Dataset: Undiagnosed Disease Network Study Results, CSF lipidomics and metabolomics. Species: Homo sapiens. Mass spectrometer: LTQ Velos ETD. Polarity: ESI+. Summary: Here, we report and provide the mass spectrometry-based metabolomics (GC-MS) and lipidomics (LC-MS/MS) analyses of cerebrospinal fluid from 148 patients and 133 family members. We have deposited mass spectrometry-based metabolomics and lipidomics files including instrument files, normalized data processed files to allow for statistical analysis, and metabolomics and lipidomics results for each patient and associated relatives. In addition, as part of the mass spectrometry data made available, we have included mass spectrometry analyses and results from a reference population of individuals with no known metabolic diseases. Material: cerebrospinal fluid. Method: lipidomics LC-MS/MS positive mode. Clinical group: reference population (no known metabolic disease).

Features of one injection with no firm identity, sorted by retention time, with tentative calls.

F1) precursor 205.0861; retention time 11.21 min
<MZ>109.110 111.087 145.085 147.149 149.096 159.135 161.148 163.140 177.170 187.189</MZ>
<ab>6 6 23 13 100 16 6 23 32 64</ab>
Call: Best ion formula, uncertain: C12H13O3+. Some main peaks are unassigned, so the spectrum may be mixed.

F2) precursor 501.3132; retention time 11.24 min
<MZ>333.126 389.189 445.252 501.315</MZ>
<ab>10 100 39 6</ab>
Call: Likely formula C30H45O4P ([M+H]+, ion C30H46O4P+). Confidence 0.78.
Peak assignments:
m/z 333.126 C18H22O4P+ (C12H24 lost)
m/z 389.189 C22H30O4P+ (C8H16 lost)
m/z 445.252 C26H38O4P+ (C4H8 lost)
m/z 501.315 C30H46O4P+ precursor
Ranked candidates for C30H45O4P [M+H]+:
CC1c2cc(C(C)(C)C)cc(C(C)(C)C)c2OP(=O)(O)Oc2c1cc(C(C)(C)C)cc2C(C)(C)C, p=0.22
Cc1c(C(C)(C)C)cc(C(C)(C)C)c2c1-c1c(C)c(C(C)(C)C)cc(C(C)(C)C)c1OP(=O)(O)O2, p=0.06
CC(C)(C)c1cc2c(c(C(C)(C)C)c1)OP(=O)(O)Oc1c(cc(C(C)(C)C)cc1C(C)(C)C)CC2, p=0.04
something else, p=0.68

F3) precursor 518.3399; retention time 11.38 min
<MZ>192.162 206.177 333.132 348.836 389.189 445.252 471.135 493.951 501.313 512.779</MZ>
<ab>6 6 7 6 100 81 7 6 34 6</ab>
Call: Best ion formula, uncertain: C30H49NO4P+. Another ion of the same compound would help confirm this. Confidence 0.60.
Peak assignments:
m/z 389.189 C22H30O4P+ (C8H19N lost)
m/z 445.252 C26H38O4P+ (C4H11N lost)
m/z 501.313 C30H46O4P+ (NH3 lost)

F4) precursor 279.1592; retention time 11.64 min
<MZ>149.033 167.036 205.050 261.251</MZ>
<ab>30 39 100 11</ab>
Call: Ion formula C16H23O4+; adduct and structure open. This scan alone may not settle the call. Some main peaks are unassigned, so the spectrum may be mixed.

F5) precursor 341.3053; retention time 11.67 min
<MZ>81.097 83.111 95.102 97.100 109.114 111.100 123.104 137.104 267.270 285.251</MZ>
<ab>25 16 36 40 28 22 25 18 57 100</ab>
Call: Best ion formula, uncertain: C21H41O3+.

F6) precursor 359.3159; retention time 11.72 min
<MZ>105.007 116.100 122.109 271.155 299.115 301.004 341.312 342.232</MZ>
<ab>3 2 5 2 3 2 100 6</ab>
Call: Best ion formula, uncertain: C21H43O4+. Some main peaks are unassigned, so the spectrum may be mixed.

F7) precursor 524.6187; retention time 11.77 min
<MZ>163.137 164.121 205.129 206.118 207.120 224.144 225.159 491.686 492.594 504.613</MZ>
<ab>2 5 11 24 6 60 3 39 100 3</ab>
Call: Reads as inorganic or metal-containing ion. This scan alone may not settle the call. Confidence 0.78.

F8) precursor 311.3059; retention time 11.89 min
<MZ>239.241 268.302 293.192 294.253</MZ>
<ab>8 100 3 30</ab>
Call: Best ion formula, uncertain: C19H39N2O+. This scan alone may not settle the call.

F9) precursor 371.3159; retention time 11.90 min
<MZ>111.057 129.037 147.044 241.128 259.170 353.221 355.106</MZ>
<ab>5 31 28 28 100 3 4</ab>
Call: Ion formula C22H43O4+; adduct and structure open. This scan alone may not settle the call. Some main peaks are unassigned, so the spectrum may be mixed.

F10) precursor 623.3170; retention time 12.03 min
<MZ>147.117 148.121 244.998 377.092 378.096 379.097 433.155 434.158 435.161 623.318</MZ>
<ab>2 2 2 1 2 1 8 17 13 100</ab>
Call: Best ion formula, uncertain: C33H51O7P2+. What was isolated is the M+2 isotope of that ion.

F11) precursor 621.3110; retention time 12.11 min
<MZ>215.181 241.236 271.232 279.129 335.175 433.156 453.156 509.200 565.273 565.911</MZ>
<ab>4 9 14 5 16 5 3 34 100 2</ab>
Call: Ion formula C33H51O7P2+; adduct and structure open. This scan alone may not settle the call. Some main peaks are unassigned, so the spectrum may be mixed.

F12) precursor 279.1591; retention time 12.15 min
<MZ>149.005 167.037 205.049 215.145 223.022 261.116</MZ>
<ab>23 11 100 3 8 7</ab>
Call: Ion formula C16H23O4+; adduct and structure open. This scan alone may not settle the call. Some main peaks are unassigned, so the spectrum may be mixed.

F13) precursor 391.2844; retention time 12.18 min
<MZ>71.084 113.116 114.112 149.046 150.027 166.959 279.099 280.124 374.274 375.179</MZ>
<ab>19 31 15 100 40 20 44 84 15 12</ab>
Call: Best ion formula, uncertain: C24H39O4+. This scan alone may not settle the call. Some main peaks are unassigned, so the spectrum may be mixed.

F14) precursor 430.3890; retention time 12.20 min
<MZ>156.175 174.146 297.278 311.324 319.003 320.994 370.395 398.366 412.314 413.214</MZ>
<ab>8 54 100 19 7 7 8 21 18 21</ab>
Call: Best ion formula, uncertain: C25H52NO4+.

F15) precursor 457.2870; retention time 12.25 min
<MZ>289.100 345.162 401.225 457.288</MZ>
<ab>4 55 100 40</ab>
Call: Likely formula C28H41O3P ([M+H]+, ion C28H42O3P+). Confidence 0.71.
Peak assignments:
m/z 289.100 C16H18O3P+ (C12H24 lost)
m/z 345.162 C20H26O3P+ (C8H16 lost)
m/z 401.225 C24H34O3P+ (C4H8 lost)
m/z 457.288 C28H42O3P+ precursor
Ranked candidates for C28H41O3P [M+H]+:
CC(C)(C)c1cc(C(C)(C)C)c2op(O)oc3c(C(C)(C)C)cc(C(C)(C)C)cc3c2c1, p=0.27
something else, p=0.73

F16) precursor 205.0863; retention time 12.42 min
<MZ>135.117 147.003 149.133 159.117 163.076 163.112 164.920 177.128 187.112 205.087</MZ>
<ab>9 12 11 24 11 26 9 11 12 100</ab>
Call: Best ion formula, uncertain: C12H13O3+. This scan alone may not settle the call.

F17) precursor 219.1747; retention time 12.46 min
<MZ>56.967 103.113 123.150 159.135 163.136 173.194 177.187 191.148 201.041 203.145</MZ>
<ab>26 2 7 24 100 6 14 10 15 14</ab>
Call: Ion formula C15H23O+; adduct and structure open. This scan alone may not settle the call.

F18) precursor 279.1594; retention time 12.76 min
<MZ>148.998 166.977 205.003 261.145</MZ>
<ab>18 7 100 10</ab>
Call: Ion formula C16H23O4+; adduct and structure open. This scan alone may not settle the call. Some main peaks are unassigned, so the spectrum may be mixed.

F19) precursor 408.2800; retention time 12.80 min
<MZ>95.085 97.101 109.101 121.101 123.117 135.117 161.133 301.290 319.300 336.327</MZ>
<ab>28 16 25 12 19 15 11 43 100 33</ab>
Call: Small ions: 161.133 C12H17+, 135.117 C10H15+, 123.117 C9H15+, 121.101 C9H13+, 109.101 C8H13+, 97.101 C7H13+, 95.085 C7H11+.

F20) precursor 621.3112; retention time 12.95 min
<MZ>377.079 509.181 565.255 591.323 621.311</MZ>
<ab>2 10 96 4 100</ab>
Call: Ion formula C33H51O7P2+; adduct and structure open. This scan alone may not settle the call.

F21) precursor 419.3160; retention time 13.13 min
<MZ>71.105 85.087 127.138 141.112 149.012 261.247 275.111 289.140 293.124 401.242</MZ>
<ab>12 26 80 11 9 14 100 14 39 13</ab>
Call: Ion formula C26H43O4+; adduct and structure open. This scan alone may not settle the call. Some main peaks are unassigned, so the spectrum may be mixed.

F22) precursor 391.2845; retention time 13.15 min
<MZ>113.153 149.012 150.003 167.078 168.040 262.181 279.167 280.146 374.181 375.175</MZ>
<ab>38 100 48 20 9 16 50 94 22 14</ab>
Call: Best ion formula, uncertain: C24H39O4+. This scan alone may not settle the call. Some main peaks are unassigned, so the spectrum may be mixed.

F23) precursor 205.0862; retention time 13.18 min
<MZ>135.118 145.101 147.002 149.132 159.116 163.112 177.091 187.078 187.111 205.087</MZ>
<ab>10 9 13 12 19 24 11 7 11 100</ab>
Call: Best ion formula, uncertain: C12H13O3+. This scan alone may not settle the call.

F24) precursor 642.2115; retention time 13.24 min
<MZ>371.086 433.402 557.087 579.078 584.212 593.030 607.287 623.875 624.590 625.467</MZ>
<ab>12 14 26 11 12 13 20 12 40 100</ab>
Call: Reads as siloxane background ion. This scan alone may not settle the call. Confidence 0.93.

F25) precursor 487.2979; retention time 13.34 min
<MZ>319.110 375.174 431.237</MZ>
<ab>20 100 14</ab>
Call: Ion formula C29H44O4P+; adduct and structure open.

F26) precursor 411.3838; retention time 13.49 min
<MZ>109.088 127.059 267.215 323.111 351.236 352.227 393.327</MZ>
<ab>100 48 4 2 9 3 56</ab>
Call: Best ion formula, uncertain: C26H51O3+. This scan alone may not settle the call. Some main peaks are unassigned, so the spectrum may be mixed.

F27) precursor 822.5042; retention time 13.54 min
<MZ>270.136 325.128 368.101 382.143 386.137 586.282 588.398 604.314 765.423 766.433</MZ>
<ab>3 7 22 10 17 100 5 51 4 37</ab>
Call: Likely formula C48H69N3O7 ([M+Na]+, ion C48H69N3NaO7+). This scan alone may not settle the call. Confidence 0.83.
Peak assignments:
m/z 325.128 C16H21O7+
m/z 368.101 C20H15N3NaO3+
m/z 386.137 C22H21NNaO4+
m/z 586.282 C35H40NO7+
m/z 604.314 C36H43N3NaO4+
Ranked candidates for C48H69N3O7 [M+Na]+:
CC(C)(C)c1cc(Cn2c(=O)n(Cc3cc(C(C)(C)C)c(O)c(C(C)(C)C)c3)c(=O)n(Cc3cc(C(C)(C)C)c(O)c(C(C)(C)CO)c3)c2=O)cc(C(C)(C)C)c1O (in silico), p=0.05
CC(C)(C)c1cc(Cn2c(=O)n(Cc3cc(C(C)(C)C)c(O)c(C(C)(C)C)c3)c(=O)n(C(O)c3cc(C(C)(C)C)c(O)c(C(C)(C)C)c3)c2=O)cc(C(C)(C)C)c1O (in silico), p=0.03
CC(C)(C)c1cc(Cn2c(=O)n(Cc3cc(C(C)(C)C)c(O)c(C(C)(C)C)c3)c(=O)n(Cc3cc(C(C)(C)C)c(O)c(C(C)(C)C)c3O)c2=O)cc(C(C)(C)C)c1O (in silico), p=0.03
something else, p=0.89

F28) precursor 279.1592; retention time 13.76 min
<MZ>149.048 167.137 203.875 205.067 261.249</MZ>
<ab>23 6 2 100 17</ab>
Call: Ion formula C16H23O4+; adduct and structure open. This scan alone may not settle the call. Some main peaks are unassigned, so the spectrum may be mixed.

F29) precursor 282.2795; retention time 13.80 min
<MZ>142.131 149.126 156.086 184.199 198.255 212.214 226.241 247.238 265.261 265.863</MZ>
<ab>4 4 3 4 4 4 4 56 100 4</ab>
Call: Best ion formula, uncertain: C18H36NO+. Some main peaks are unassigned, so the spectrum may be mixed.

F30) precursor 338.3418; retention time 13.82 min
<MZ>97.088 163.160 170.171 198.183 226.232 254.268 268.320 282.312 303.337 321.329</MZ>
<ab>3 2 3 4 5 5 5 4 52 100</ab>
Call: Best ion formula, uncertain: C22H44NO+. This scan alone may not settle the call. Some main peaks are unassigned, so the spectrum may be mixed.

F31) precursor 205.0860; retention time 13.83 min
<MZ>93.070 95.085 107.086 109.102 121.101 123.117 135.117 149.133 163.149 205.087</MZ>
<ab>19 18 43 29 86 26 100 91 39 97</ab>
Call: Ion formula C12H13O3+; adduct and structure open.

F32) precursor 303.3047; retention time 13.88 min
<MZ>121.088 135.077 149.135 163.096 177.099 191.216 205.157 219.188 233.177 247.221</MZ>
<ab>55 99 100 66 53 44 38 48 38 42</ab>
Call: Ion formula C22H39+; adduct and structure open. This scan alone may not settle the call. Some main peaks are unassigned, so the spectrum may be mixed.

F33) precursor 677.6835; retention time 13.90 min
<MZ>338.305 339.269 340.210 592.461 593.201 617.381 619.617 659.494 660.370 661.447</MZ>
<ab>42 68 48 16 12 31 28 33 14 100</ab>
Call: Best ion formula, uncertain: C44H87N2O2+. What was isolated is the M+2 isotope of that ion.

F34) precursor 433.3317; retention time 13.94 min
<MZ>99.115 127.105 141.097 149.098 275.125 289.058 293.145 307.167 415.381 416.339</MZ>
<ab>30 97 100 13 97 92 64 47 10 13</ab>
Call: Best ion formula, uncertain: C27H45O4+. This scan alone may not settle the call. Some main peaks are unassigned, so the spectrum may be mixed.
